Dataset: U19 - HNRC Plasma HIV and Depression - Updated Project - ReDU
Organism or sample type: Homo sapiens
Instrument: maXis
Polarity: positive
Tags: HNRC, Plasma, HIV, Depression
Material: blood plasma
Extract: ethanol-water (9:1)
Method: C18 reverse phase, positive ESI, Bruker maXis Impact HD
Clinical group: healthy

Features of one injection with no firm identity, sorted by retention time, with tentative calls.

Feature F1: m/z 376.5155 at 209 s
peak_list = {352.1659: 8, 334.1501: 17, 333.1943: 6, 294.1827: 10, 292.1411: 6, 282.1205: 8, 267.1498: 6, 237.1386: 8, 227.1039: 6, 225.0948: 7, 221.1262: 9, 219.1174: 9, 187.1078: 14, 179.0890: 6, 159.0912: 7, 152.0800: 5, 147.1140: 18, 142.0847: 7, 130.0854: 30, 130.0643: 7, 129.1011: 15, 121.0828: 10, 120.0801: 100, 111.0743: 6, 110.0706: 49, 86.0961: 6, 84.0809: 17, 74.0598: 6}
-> Low-mass fragments fit 159.0912 C10H11N2+, 130.0643 C9H8N+, 120.0801 C8H10N+, 110.0706 C5H8N3+, 86.0961 C5H12N+, 84.0809 C5H10N+, 74.0598 C3H8NO+. Possible markers: 120.0801 (phenylalanine immonium), 110.0706 (histidine immonium), 84.0809 (lysine or pipecolate immonium).

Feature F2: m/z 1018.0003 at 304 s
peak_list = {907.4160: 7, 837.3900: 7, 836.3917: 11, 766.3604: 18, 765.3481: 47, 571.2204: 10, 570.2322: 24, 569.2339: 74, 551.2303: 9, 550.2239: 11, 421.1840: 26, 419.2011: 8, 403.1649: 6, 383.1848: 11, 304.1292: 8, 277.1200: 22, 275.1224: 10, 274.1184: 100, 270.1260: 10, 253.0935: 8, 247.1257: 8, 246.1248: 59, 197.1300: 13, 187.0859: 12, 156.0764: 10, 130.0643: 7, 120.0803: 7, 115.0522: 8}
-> Low-mass fragments fit 156.0764 C6H10N3O2+, 130.0643 C9H8N+, 120.0803 C8H10N+.

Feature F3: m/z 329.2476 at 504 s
peak_list = {329.2474: (84, "C22H33O2+ precursor"), 215.1775: 24, 201.1645: (17, "C15H21+"), 199.1114: (17, "C14H15O+"), 187.1487: (28, "C14H19+"), 185.1337: 21, 175.1480: (32, "C13H19+"), 173.1321: (44, "C13H17+"), 171.1159: (21, "C13H15+"), 169.1004: (17, "C13H13+"), 161.1317: (25, "C12H17+"), 159.1162: (38, "C12H15+"), 157.1009: (25, "C12H13+"), 149.1308: 23, 147.1156: 49, 145.1021: 100, 133.1006: (55, "C10H13+"), 131.0851: (63, "C10H11+"), 121.1009: (37, "C9H13+"), 119.0854: (35, "C9H11+"), 117.0705: (24, "C9H9+"), 107.0843: 31, 105.0688: (41, "C8H9+"), 95.0837: 26, 93.0701: (42, "C7H9+"), 91.0553: 39, 81.0694: (23, "C6H9+"), 79.0551: (25, "C6H7+")}
-> The ion is C22H33O2+.

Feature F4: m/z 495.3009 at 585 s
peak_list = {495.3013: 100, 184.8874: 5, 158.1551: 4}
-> The ion is C29H45NaO3P+. Another ion of the same compound would help confirm this.
